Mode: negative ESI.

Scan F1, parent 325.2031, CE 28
- 57.035 (7) [C3H5O-]
- 59.014 (8) [C2H3O2-]
- 71.049 (2)
- 73.029 (6) [C3H5O2-]
- 83.050 (3) [C5H7O-]
- 87.009 (6) [C3H3O3-]
- 97.066 (4) [C6H9O-]
- 101.061 (2)
- 111.082 (2) [C7H11O-]
- 123.082 (2) [C8H11O-]
- 125.097 (3) [C8H13O-]
- 129.056 (2)
- 137.097 (2) [C9H13O-]
- 139.041 (2)
- 139.076 (2) [C8H11O2-]
- 171.102 (2)
- 199.132 (2)
- 209.117 (7)
- 211.099 (2)
- 211.134 (2) [C12H19O3-]
- 215.129 (5) [C11H19O4-]
- 225.150 (3) [C13H21O3-]
- 237.186 (7) [C15H25O2- (loss of C3H4O3)]
- 237.220 (3)
- 263.165 (5) [C16H23O3- (loss of C2H6O2)]
- 263.201 (4) [C17H27O2- (loss of CH2O3)]
- 265.106 (2)
- 279.234 (3)
- 281.177 (6) [C16H25O4- (loss of C2H4O)]
- 281.212 (52) [C17H29O3- (loss of CO2)]
- 281.247 (2)
- 282.216 (2)
- 289.181 (3) [C18H25O3- (loss of 2 H2O)]
- 300.959 (2)
- 307.192 (21) [C18H27O4- (loss of H2O)]
- 325.202 (100) [C18H29O5- precursor]
Ion C18H29O5-, likely [M-H]- of C18H30O5; structure open. The spectrum may be mixed. Elutes at 1.8 min.

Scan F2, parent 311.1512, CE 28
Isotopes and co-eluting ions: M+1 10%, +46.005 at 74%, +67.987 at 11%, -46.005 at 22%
- 57.035 (39) [C3H5O-]
- 59.014 (64) [C2H3O2-]
- 73.029 (22) [C3H5O2-]
- 87.009 (29) [C3H3O3-]
- 97.066 (22) [C6H9O-]
- 99.045 (21) [C5H7O2-]
- 109.066 (18) [C7H9O-]
- 129.056 (21) [C6H9O3-]
- 141.092 (15) [C8H13O2-]
- 158.979 (27)
- 167.071 (18) [C9H11O3-]
- 171.103 (22) [C9H15O3-]
- 180.905 (13)
- 217.262 (23)
- 223.170 (73) [C14H23O2- (loss of C2O4)]
- 232.950 (13)
- 239.165 (18)
- 249.148 (12)
- 249.183 (12)
- 251.164 (15)
- 267.161 (32) [C15H23O4- (loss of CO2)]
- 267.196 (86)
- 293.179 (18)
- 293.211 (70)
- 311.152 (100) [C16H23O6- precursor]
Ion formula C16H23O6-; adduct and structure open. This scan alone may not settle the call. Elutes at 1.8 min.

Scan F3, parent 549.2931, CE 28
- 57.035 (49) [C3H5O-]
- 59.014 (20) [C2H3O2-]
- 61.988 (100)
- 68.995 (20)
- 71.013 (14) [C3H3O2-]
- 71.050 (5) [C4H7O-]
- 73.029 (14) [C3H5O2-]
- 83.050 (6) [C5H7O-]
- 85.030 (6) [C4H5O2-]
- 87.009 (21) [C3H3O3-]
- 87.045 (6) [C4H7O2-]
- 95.050 (14) [C6H7O-]
- 97.066 (38) [C6H9O-]
- 99.045 (20) [C5H7O2-]
- 109.066 (4) [C7H9O-]
- 111.046 (5) [C6H7O2-]
- 112.986 (58)
- 113.061 (27) [C6H9O2-]
- 115.041 (3)
- 127.040 (5) [C6H7O3-]
- 127.076 (4) [C7H11O2-]
- 129.056 (5) [C6H9O3-]
- 137.062 (4)
- 143.071 (4) [C7H11O3-]
- 150.894 (4)
- 155.071 (4) [C8H11O3-]
- 160.970 (4)
- 169.085 (4)
- 217.259 (4)
- 221.081 (5)
- 257.141 (4)
- 333.136 (4)
- 503.249 (5) [C24H39O11- (loss of C2H6O)]
Best ion formula, uncertain: C26H45O12-. This ion alone may not settle the call. The spectrum may be mixed. Elutes at 1.8 min.

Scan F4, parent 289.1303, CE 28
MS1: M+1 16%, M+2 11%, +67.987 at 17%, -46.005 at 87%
- 57.035 (52) [C3H5O-]
- 58.006 (20)
- 59.014 (49) [C2H3O2-]
- 61.988 (18)
- 71.013 (20)
- 73.029 (17) [C3H5O2-]
- 87.009 (100) [C3H3O3-]
- 87.045 (13) [C4H7O2-]
- 95.051 (20) [C6H7O-]
- 97.030 (12) [C5H5O2-]
- 97.066 (49) [C6H9O-]
- 99.045 (38) [C5H7O2-]
- 112.986 (31)
- 113.061 (28) [C6H9O2-]
- 139.075 (15)
- 162.067 (13)
- 175.968 (35)
- 185.082 (38) [C9H13O4-]
- 203.903 (14)
- 215.126 (41)
- 233.205 (13)
- 243.123 (30)
- 289.130 (83) [C13H21O7- precursor]
Best ion formula, uncertain: C13H21O7-. Elutes at 1.9 min.

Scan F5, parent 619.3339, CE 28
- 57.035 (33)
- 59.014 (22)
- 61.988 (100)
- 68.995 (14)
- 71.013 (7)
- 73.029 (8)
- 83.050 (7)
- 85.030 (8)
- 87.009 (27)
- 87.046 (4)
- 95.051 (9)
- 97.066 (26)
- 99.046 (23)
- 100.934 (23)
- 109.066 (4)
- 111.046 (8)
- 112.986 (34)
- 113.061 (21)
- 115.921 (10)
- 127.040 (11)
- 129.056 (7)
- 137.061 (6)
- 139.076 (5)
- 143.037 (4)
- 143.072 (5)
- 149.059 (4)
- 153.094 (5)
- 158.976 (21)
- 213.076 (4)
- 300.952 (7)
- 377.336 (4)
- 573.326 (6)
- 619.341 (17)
Fragments with one fitting formula: 137.061 C8H9O2-, 129.056 C6H9O3-, 127.040 C6H7O3-, 113.061 C6H9O2-, 111.046 C6H7O2-, 99.046 C5H7O2-, 97.066 C6H9O-, 95.051 C6H7O-, 87.009 C3H3O3-, 85.030 C4H5O2-, 83.050 C5H7O-, 59.014 C2H3O2-, 57.035 C3H5O-. The spectrum may be mixed. Elutes at 1.9 min.

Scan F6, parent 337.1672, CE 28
- 57.035 (20) [C3H5O-]
- 59.014 (19) [C2H3O2-]
- 61.988 (12)
- 83.050 (9) [C5H7O-]
- 97.066 (15) [C6H9O-]
- 99.873 (9)
- 101.061 (47) [C5H9O2-]
- 125.061 (22) [C7H9O2-]
- 179.077 (9)
- 191.108 (29) [C12H15O2-]
- 210.046 (9)
- 217.263 (21)
- 235.098 (22) [C13H15O4-]
- 235.170 (20)
- 252.101 (14) [C13H16O5-•]
- 279.227 (10)
- 293.215 (20)
- 298.861 (11)
- 337.166 (100) [C18H25O6- precursor]
Best ion formula, uncertain: C18H25O6-. This scan alone may not settle the call. The spectrum may be mixed. Elutes at 1.9 min.

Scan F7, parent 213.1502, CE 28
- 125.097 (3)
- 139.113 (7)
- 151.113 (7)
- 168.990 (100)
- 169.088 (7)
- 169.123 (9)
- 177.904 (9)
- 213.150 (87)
Ion formula C12H21O3-; adduct and structure open. The spectrum may be mixed. Elutes at 1.9 min.

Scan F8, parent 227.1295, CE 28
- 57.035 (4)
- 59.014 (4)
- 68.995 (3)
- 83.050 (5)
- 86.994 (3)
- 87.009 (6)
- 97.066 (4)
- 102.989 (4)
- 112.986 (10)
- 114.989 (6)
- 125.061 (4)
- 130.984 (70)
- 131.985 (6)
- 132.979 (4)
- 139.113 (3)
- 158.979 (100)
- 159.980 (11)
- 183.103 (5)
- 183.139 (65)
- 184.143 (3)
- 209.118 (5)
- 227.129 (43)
Ion C12H19O4-, likely [M-H]- of C12H20O4; structure open. Some main peaks are unassigned, so the spectrum may be mixed. The spectrum may be mixed. Elutes at 1.9 min.

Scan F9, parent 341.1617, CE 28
- 57.035 (20) [C3H5O-]
- 59.014 (32) [C2H3O2-]
- 71.013 (20) [C3H3O2-]
- 73.029 (16) [C3H5O2-]
- 87.009 (17) [C3H3O3-]
- 97.066 (10) [C6H9O-]
- 101.061 (18) [C5H9O2-]
- 113.025 (18) [C5H5O3-]
- 113.061 (13) [C6H9O2-]
- 129.056 (20) [C6H9O3-]
- 130.984 (21)
- 137.097 (7) [C9H13O-]
- 151.077 (9) [C9H11O2-]
- 153.092 (7) [C9H13O2-]
- 158.979 (74)
- 165.093 (9) [C10H13O2-]
- 169.087 (9) [C9H13O3-]
- 178.101 (7) [C11H14O2-•]
- 183.139 (11) [C11H19O2-]
- 199.097 (8) [C10H15O4-]
- 209.082 (17) [C11H13O4-]
- 211.098 (7) [C11H15O4-]
- 213.150 (8) [C12H21O3-]
- 220.074 (46) [C12H12O4-•]
- 235.170 (13) [C15H23O2-]
- 237.187 (10)
- 251.166 (16) [C15H23O3- (loss of C2H2O4)]
- 272.958 (42)
- 279.161 (14) [C16H23O4- (loss of CH2O3)]
- 279.233 (8)
- 281.176 (12)
- 295.157 (33) [C16H23O5- (loss of CH2O2)]
- 297.172 (8) [C16H25O5- (loss of CO2)]
- 297.244 (18)
- 323.223 (11)
- 341.160 (100) [C17H25O7- precursor]
Ion formula C17H25O7-; adduct and structure open. This scan alone may not settle the call. The spectrum may be mixed. Elutes at 2.0 min.

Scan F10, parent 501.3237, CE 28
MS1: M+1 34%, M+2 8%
- 57.035 (1) [C3H5O-]
- 59.014 (1) [C2H3O2-]
- 61.988 (2)
- 68.995 (1)
- 85.030 (1) [C4H5O2-]
- 87.009 (1) [C3H3O3-]
- 87.045 (1) [C4H7O2-]
- 97.066 (1) [C6H9O-]
- 99.045 (1) [C5H7O2-]
- 112.986 (2)
- 113.061 (1) [C6H9O2-]
- 158.979 (1)
- 212.919 (1)
- 272.959 (1)
- 379.302 (2) [C27H39O-]
- 409.312 (5) [C28H41O2- (loss of C2H4O4)]
- 410.315 (1)
- 501.323 (100) [C30H45O6- precursor]
Best ion formula, uncertain: C30H45O6-. This scan alone may not settle the call. Elutes at 2.0 min.

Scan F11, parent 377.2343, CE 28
- 57.035 (11) [C3H5O-]
- 59.014 (16) [C2H3O2-]
- 61.988 (13)
- 71.013 (5)
- 73.029 (5) [C3H5O2-]
- 85.029 (5) [C4H5O2-]
- 97.066 (11) [C6H9O-]
- 101.061 (11) [C5H9O2-]
- 103.055 (3) [C8H7-]
- 113.061 (4) [C6H9O2-]
- 153.092 (8) [C9H13O2-]
- 154.999 (10)
- 163.076 (4) [C10H11O2-]
- 178.063 (7) [C10H10O3-•]
- 183.103 (4) [C10H15O3-]
- 199.097 (4)
- 206.059 (8) [C11H10O4-•]
- 215.262 (7)
- 224.069 (9) [C11H12O5-•]
- 224.843 (4)
- 231.140 (8) [C15H19O2-]
- 235.131 (4)
- 239.056 (7)
- 249.077 (3) [C13H13O5-]
- 249.151 (4) [C15H21O3-]
- 250.084 (14) [C13H14O5-•]
- 262.929 (4)
- 275.132 (7)
- 277.279 (3)
- 300.966 (6)
- 308.127 (36)
- 335.890 (4)
- 341.161 (20)
- 359.224 (4) [C22H31O4- (loss of H2O)]
- 377.234 (100) [C22H33O5- precursor]
Best ion formula, uncertain: C22H33O5-. The spectrum may be mixed. Elutes at 2.0 min.

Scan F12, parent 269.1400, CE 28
- 57.035 (41) [C3H5O-]
- 59.014 (19) [C2H3O2-]
- 71.049 (12)
- 72.992 (10)
- 81.034 (12) [C5H5O-]
- 83.050 (10) [C5H7O-]
- 87.009 (13) [C3H3O3-]
- 97.066 (12) [C6H9O-]
- 113.024 (10) [C5H5O3-]
- 115.077 (41) [C6H11O2-]
- 131.072 (9) [C6H11O3-]
- 139.077 (14) [C8H11O2-]
- 139.915 (9)
- 153.130 (13) [C10H17O-]
- 154.064 (12) [C8H10O3-•]
- 155.072 (64) [C8H11O3-]
- 163.112 (10) [C11H15O-]
- 167.071 (10) [C9H11O3-]
- 168.079 (28) [C9H12O3-•]
- 181.160 (18) [C12H21O- (loss of C2O4)]
- 183.066 (15) [C9H11O4- (loss of C5H10O)]
- 199.134 (13) [C11H19O3- (loss of C3H2O2)]
- 207.138 (39) [C13H19O2- (loss of CH2O3)]
- 207.175 (28)
- 213.979 (11)
- 214.001 (27)
- 223.840 (17)
- 225.150 (51) [C13H21O3- (loss of CO2)]
- 225.187 (55)
- 225.221 (11)
- 227.166 (56)
- 251.129 (9) [C14H19O4- (loss of H2O)]
- 251.165 (38)
- 269.139 (100) [C14H21O5- precursor]
Best ion formula, uncertain: C14H21O5-. This scan alone may not settle the call. The spectrum may be mixed. Elutes at 2.0 min.

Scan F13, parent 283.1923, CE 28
- 52.964 (2)
- 57.035 (9) [C3H5O-]
- 59.014 (6) [C2H3O2-]
- 71.049 (2)
- 73.029 (2) [C3H5O2-]
- 81.034 (2) [C5H5O-]
- 83.050 (10) [C5H7O-]
- 85.066 (2) [C5H9O-]
- 87.009 (2) [C3H3O3-]
- 97.066 (3) [C6H9O-]
- 99.045 (4) [C5H7O2-]
- 99.082 (6) [C6H11O-]
- 111.045 (2) [C6H7O2-]
- 127.040 (4) [C6H7O3-]
- 167.144 (3) [C11H19O-]
- 195.103 (2) [C11H15O3- (loss of C5H12O)]
- 207.140 (4) [C13H19O2- (loss of C3H8O2)]
- 211.170 (3) [C13H23O2- (loss of C3H4O2)]
- 217.265 (2)
- 219.892 (2)
- 221.190 (2)
- 225.147 (2)
- 239.126 (2)
- 239.165 (4) [C14H23O3- (loss of C2H4O)]
- 239.201 (19) [C15H27O2- (loss of CO2)]
- 241.181 (16) [C14H25O3- (loss of C2H2O)]
- 242.787 (2)
- 265.181 (18) [C16H25O3- (loss of H2O)]
- 268.037 (3)
- 283.192 (100) [C16H27O4- precursor]
Ion C16H27O4-, likely [M-H]- of C16H28O4; structure open. The spectrum may be mixed. Elutes at 2.0 min.

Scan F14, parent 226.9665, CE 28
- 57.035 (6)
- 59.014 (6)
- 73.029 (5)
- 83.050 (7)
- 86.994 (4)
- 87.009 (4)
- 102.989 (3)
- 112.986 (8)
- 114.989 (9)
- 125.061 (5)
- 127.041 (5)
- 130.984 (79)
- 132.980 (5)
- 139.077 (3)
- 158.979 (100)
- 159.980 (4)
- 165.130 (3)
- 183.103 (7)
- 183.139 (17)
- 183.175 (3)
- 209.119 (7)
No confident match or formula. The spectrum may be mixed. Elutes at 2.0 min.

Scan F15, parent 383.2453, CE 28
- 57.035 (13) [C3H5O-]
- 59.014 (39) [C2H3O2-]
- 73.029 (7) [C3H5O2-]
- 79.957 (4)
- 83.050 (6) [C5H7O-]
- 85.029 (6) [C4H5O2-]
- 87.009 (18) [C3H3O3-]
- 97.066 (7) [C6H9O-]
- 99.046 (5) [C5H7O2-]
- 111.046 (7) [C6H7O2-]
- 111.082 (4) [C7H11O-]
- 112.986 (5)
- 113.025 (4) [C5H5O3-]
- 113.061 (10) [C6H9O2-]
- 125.061 (4) [C7H9O2-]
- 125.097 (4) [C8H13O-]
- 127.076 (4) [C7H11O2-]
- 129.056 (16) [C6H9O3-]
- 137.098 (5) [C9H13O-]
- 153.092 (5) [C9H13O2-]
- 155.109 (6) [C9H15O2-]
- 169.088 (7) [C9H13O3-]
- 171.103 (7) [C9H15O3-]
- 199.098 (8) [C10H15O4-]
- 209.119 (8) [C12H17O3-]
- 213.149 (8) [C12H21O3-]
- 217.270 (6)
- 253.216 (4)
- 281.212 (4) [C17H29O3-]
- 293.249 (7) [C19H33O2- (loss of C2H2O4)]
- 321.243 (11) [C20H33O3- (loss of CH2O3)]
- 323.186 (4) [C18H27O5- (loss of C3H8O)]
- 325.203 (5) [C18H29O5- (loss of C3H6O)]
- 339.254 (14) [C20H35O4- (loss of CO2)]
- 365.235 (10) [C21H33O5- (loss of H2O)]
- 383.244 (100) [C21H35O6- precursor]
Best ion formula, uncertain: C21H35O6-. The spectrum may be mixed. Elutes at 2.0 min.

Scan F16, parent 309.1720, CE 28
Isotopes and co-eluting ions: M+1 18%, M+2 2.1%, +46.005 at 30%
- 57.035 (4) [C3H5O-]
- 59.014 (4) [C2H3O2-]
- 73.029 (27) [C3H5O2-]
- 83.050 (4)
- 96.960 (7)
- 97.066 (4)
- 99.009 (26) [C4H3O3-]
- 117.020 (100) [C4H5O4-]
- 152.085 (5)
- 162.105 (4)
- 171.103 (7) [C9H15O3-]
- 179.108 (14) [C11H15O2-]
- 183.139 (5) [C11H19O2-]
- 185.117 (3)
- 195.102 (7) [C11H15O3-]
- 203.180 (4)
- 208.110 (6)
- 209.155 (20) [C13H21O2-]
- 215.128 (7) [C11H19O4- (loss of C6H6O)]
- 219.175 (8) [C15H23O- (loss of C2H2O4)]
- 221.155 (5) [C14H21O2- (loss of C3H4O3)]
- 221.191 (39) [C15H25O- (loss of C2O4)]
- 247.170 (9) [C16H23O2- (loss of CH2O3)]
- 251.166 (3)
- 252.099 (4)
- 265.148 (4)
- 265.181 (49) [C16H25O3- (loss of CO2)]
- 265.214 (6)
- 277.181 (10)
- 291.163 (5)
- 291.197 (40)
- 309.171 (94) [C17H25O5- precursor]
Best ion formula, uncertain: C17H25O5-. Elutes at 2.0 min.

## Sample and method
Organism or sample type: Mus musculus
Instrument: Thermo Q Exactive HF hybrid Orbitrap
Material: liver
Medium: standard chow diet
Dataset: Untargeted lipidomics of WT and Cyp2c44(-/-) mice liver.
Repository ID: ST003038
